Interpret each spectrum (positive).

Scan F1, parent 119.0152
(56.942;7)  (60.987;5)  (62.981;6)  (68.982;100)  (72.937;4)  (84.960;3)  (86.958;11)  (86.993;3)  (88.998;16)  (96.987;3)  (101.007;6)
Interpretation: Reads as inorganic or metal-containing ion. Eluted at 18.9 min.

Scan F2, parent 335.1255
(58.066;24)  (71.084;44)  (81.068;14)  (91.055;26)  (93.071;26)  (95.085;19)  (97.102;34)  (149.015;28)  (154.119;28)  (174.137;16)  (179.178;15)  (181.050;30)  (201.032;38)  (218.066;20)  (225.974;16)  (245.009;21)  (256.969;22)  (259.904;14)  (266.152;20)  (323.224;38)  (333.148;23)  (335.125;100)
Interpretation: Best ion formula, uncertain: C19H20NaO4+. This ion alone may not settle the call. Eluted at 17.9 min.

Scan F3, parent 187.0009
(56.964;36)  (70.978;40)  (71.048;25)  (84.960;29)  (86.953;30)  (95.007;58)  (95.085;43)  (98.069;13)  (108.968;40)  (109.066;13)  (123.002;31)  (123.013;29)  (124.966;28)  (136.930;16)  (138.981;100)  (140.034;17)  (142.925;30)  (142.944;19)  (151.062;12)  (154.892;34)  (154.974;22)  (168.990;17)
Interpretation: Best ion formula, uncertain: C3H8O7P+. Much of the strong signal is not assigned to this ion. Eluted at 18.1 min.

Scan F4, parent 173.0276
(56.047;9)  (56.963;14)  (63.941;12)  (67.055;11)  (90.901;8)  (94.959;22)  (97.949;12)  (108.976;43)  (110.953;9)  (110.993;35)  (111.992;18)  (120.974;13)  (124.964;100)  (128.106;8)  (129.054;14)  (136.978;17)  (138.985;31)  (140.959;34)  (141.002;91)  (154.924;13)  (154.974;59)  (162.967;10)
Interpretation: Reads as inorganic or metal-containing ion. Eluted at 18.5 min.

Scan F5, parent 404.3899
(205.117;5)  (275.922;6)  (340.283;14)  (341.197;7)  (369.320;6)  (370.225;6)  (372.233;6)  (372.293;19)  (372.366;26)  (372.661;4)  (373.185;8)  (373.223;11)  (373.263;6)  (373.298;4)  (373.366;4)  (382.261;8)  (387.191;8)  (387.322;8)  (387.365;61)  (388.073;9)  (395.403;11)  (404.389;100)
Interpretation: Best ion formula, uncertain: C27H50NO+. Eluted at 17.9 min.

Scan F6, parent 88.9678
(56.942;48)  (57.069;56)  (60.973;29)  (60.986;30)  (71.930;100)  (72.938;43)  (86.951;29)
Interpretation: Reads as inorganic or metal-containing ion. Eluted at 17.9 min.

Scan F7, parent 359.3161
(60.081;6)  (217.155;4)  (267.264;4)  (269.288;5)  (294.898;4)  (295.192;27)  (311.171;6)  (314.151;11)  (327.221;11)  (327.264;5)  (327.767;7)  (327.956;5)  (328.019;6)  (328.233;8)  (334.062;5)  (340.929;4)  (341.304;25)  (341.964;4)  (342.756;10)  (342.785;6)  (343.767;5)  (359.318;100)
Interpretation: Composition C21H43O4+; not identified further. A better scan would help confirm this. Eluted at 17.9 min.

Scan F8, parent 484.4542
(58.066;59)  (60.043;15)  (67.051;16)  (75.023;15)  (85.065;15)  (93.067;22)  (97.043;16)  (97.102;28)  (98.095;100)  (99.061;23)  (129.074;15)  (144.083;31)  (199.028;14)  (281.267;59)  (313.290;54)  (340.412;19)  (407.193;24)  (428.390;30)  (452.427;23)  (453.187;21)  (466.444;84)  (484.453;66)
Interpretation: Losses from the precursor: H2O to 466.444, CH4O to 452.427, C4H8 to 428.390. Eluted at 17.8 min.

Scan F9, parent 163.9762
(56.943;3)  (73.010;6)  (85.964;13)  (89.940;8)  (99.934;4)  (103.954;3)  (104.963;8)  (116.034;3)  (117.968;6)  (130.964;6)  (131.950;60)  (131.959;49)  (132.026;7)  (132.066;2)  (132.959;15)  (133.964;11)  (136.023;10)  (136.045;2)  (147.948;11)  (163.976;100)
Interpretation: Losses from the precursor: CH2O to 133.964, CH4O to 131.950. Eluted at 18.0 min.

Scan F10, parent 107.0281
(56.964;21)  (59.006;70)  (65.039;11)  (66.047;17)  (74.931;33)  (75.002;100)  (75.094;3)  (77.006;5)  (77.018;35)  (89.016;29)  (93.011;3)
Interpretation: Losses from the precursor: CH2O to 77.018, CH4O to 75.002. Eluted at 18.0 min.

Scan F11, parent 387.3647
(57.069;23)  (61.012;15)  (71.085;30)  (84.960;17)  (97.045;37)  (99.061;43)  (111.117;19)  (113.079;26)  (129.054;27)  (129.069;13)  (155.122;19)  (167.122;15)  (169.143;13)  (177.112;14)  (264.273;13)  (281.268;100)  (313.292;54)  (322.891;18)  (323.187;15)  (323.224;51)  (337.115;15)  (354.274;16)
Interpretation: Best ion formula, uncertain: C27H47O+. This ion alone may not settle the call. Much of the strong signal is not assigned to this ion. Eluted at 18.0 min.

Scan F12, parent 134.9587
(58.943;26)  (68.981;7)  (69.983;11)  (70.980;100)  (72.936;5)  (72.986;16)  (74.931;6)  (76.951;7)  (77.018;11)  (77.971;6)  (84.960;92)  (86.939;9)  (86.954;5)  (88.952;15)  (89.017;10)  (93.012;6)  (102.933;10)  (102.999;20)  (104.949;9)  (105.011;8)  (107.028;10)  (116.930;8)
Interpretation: Reads as inorganic or metal-containing ion. Eluted at 18.2 min.

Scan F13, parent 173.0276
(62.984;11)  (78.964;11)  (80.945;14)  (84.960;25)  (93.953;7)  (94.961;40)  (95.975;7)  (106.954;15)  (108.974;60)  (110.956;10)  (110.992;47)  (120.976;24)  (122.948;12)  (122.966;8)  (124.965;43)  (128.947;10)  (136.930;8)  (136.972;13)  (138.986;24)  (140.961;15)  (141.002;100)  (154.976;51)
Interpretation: Reads as inorganic or metal-containing ion. Eluted at 19.1 min.

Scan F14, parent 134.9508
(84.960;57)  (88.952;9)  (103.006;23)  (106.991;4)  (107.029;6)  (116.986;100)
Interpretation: Reads as inorganic or metal-containing ion. Eluted at 19.0 min.

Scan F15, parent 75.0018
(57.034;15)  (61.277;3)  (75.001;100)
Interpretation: Best ion formula, uncertain: CH3N2S+. This ion alone may not settle the call. Eluted at 18.8 min.

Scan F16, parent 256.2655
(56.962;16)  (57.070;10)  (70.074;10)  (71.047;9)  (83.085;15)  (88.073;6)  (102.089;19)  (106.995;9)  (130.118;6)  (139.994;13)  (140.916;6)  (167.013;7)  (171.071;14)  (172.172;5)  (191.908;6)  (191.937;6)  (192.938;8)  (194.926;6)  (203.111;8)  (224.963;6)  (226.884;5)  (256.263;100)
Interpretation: Best ion formula, uncertain: C16H34NO+. A better scan would help confirm this. Eluted at 18.0 min.

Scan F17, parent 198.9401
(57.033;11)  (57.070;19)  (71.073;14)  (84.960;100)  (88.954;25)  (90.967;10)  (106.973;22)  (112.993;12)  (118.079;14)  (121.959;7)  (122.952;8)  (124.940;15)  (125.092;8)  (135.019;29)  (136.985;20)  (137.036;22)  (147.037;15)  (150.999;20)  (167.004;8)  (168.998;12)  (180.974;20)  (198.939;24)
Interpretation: Losses from the precursor: C2H2O3 to 124.940. Eluted at 18.0 min.

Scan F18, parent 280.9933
(58.064;5)  (190.843;7)  (203.880;6)  (207.178;5)  (216.910;3)  (216.936;4)  (220.940;4)  (230.890;33)  (230.953;18)  (234.975;4)  (244.918;3)  (248.883;3)  (248.929;15)  (248.967;58)(C10H6BrN2O+)  (252.851;4)  (260.915;6)  (262.917;22)  (262.983;50)(C11H8BrN2O+)  (263.874;5)  (264.911;5)  (270.926;7)  (280.995;100)(C11H10BrN2O2+ precursor)
Interpretation: Best ion formula, uncertain: C11H10BrN2O2+. Eluted at 18.7 min.

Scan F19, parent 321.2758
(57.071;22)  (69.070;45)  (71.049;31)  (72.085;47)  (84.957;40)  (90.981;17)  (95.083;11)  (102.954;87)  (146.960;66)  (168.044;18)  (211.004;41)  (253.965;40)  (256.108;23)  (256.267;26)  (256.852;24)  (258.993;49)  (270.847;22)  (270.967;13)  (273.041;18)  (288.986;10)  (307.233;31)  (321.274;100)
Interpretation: No annotation. Eluted at 17.9 min.

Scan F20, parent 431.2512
(60.081;27)(C3H10N+)  (99.060;11)(C6H8F+)  (99.118;11)(C7H15+)  (121.014;9)  (129.070;11)(C10H9+)  (203.019;12)  (210.946;14)  (309.206;12)  (350.299;7)  (353.216;27)  (367.135;9)  (375.718;12)  (383.309;9)  (385.243;100)  (399.181;11)  (399.224;63)(C27H28FN2+)  (399.290;9)  (406.230;10)  (413.241;45)(C28H30FN2+)  (413.302;16)  (422.808;11)  (431.249;13)(C28H32FN2O+ precursor)
Interpretation: Best ion formula, uncertain: C28H32FN2O+. Eluted at 17.8 min.

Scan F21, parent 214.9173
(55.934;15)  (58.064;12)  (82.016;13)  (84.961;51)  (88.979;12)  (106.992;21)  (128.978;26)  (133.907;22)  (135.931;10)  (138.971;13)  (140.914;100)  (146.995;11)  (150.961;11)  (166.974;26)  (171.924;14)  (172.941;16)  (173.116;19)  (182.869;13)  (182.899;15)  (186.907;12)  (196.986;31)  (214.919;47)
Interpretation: Reads as inorganic or metal-containing ion. A better scan would help confirm this. Eluted at 18.4 min.

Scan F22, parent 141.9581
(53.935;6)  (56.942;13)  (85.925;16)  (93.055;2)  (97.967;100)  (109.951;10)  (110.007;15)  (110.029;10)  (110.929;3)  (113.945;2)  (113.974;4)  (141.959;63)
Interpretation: Reads as inorganic or metal-containing ion. Eluted at 18.6 min.

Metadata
Mass spectrometer: 6545 Q-TOF LC/MS
Run type: blank
Project: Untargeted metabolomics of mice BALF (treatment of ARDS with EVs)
